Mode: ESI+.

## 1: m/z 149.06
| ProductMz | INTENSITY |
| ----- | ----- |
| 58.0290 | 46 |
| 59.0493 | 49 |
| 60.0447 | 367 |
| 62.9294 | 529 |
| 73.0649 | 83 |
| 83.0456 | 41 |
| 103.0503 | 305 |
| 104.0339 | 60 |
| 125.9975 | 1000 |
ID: Fragments with one fitting formula: 73.0649 C4H9O+. Formula: undetermined. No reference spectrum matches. tR 13.1 min.

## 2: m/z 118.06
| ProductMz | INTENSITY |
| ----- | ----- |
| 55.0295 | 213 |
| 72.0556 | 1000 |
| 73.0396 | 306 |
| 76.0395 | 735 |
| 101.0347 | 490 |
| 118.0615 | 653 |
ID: Fragments with one fitting formula: 101.0347 C3H5N2O2+, 76.0395 C2H6NO2+, 73.0396 C2H5N2O+, 72.0556 C2H6N3+, 55.0295 C2H3N2+. Formula: undetermined. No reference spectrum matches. tR 13.0 min.

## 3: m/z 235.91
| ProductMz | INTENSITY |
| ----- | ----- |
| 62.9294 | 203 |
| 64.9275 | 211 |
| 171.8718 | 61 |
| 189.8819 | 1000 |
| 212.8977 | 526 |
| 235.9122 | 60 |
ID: Reads as inorganic or metal-containing ion. (p = 0.80). tR 13.0 min.

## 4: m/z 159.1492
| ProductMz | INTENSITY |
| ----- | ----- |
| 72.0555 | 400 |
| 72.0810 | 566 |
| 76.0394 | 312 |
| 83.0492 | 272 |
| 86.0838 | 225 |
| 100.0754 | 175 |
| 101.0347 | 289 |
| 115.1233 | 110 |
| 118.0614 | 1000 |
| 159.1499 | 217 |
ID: Fragments with one fitting formula: 115.1233 C6H15N2+, 100.0754 C5H10NO+, 72.0810 C4H10N+. Formula: undetermined. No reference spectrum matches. tR 13.0 min.

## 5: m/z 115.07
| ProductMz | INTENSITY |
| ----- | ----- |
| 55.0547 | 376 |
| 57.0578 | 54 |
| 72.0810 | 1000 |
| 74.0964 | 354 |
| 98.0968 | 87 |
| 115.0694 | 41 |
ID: Formula: undetermined. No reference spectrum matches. tR 13.1 min.

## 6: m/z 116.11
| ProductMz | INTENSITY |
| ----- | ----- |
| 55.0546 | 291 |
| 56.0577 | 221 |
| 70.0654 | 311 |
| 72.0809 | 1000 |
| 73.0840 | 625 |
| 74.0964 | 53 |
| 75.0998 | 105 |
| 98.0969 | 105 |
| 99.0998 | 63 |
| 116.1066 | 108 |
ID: Formula: undetermined. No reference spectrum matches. tR 13.1 min.

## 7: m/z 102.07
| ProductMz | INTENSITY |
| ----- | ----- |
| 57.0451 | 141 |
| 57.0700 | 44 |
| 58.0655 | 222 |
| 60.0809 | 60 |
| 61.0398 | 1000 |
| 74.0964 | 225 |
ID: Formula: undetermined. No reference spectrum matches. tR 12.9 min.

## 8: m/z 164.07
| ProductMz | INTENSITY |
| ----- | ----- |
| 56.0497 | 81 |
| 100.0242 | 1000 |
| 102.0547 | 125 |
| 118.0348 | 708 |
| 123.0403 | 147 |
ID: Fragments with one fitting formula: 56.0497 C3H6N+. Formula: undetermined. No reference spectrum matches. tR 13.0 min.

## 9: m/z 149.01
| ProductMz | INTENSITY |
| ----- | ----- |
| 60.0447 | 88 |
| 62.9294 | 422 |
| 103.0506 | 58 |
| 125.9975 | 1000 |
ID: Fragments with one fitting formula: 60.0447 C2H6NO+. Formula: undetermined. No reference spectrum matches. tR 12.9 min.

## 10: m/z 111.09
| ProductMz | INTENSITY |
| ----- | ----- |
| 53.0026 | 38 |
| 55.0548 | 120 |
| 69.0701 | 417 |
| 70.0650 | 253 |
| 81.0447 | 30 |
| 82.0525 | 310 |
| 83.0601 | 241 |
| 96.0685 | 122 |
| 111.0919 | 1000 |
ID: Fragments with one fitting formula: 83.0601 C4H7N2+, 81.0447 C4H5N2+, 70.0650 C4H8N+, 69.0701 C5H9+. Commonly read as 70.0650 (proline immonium), though other structures fit. Formula: undetermined. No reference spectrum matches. tR 13.0 min.

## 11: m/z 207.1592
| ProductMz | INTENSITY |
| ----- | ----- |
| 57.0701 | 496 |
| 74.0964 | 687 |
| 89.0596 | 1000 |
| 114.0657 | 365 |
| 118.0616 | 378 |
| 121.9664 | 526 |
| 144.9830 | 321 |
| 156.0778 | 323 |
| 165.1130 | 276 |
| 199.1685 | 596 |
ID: Fragments with one fitting formula: 89.0596 C4H9O2+, 74.0964 C4H12N+, 57.0701 C4H9+. Commonly read as 89.0596 (polyethylene glycol unit), though other structures fit. Formula: undetermined. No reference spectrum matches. tR 13.1 min.

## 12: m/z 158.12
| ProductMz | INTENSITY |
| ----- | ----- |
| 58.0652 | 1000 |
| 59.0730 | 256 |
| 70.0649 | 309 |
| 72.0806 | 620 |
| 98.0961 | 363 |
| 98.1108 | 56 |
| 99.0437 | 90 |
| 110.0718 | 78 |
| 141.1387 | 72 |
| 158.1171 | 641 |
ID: Formula: undetermined. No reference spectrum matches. tR 12.9 min.

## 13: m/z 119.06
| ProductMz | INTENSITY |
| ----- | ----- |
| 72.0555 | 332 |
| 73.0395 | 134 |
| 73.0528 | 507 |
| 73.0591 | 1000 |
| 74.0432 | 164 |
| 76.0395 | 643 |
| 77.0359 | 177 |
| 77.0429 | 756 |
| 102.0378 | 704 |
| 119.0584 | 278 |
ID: Formula: undetermined. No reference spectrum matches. tR 12.9 min.

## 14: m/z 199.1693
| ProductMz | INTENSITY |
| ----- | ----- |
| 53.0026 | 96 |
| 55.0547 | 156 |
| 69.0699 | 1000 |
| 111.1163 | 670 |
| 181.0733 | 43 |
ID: Fragments with one fitting formula: 69.0699 C5H9+, 55.0547 C4H7+. Formula: undetermined. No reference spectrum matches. tR 12.9 min.

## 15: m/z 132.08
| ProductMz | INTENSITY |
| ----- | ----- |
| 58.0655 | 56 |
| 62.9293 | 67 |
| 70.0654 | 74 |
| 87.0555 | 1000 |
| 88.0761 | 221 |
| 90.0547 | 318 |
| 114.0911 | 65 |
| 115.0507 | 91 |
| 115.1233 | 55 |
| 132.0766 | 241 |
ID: Fragments with one fitting formula: 70.0654 C4H8N+, 58.0655 C3H8N+. Formula: undetermined. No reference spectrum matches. tR 13.1 min.

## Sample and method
Source: Homo sapiens
MS platform: Q Exactive
Extract: chloroform/methanol/water (1:3:1)
Method: pHILIC, Q Exactive, positive mode MS/MS
Material: urine
Smoking: ExSmoker
Clinical group: resistant hypertension patients
Dataset: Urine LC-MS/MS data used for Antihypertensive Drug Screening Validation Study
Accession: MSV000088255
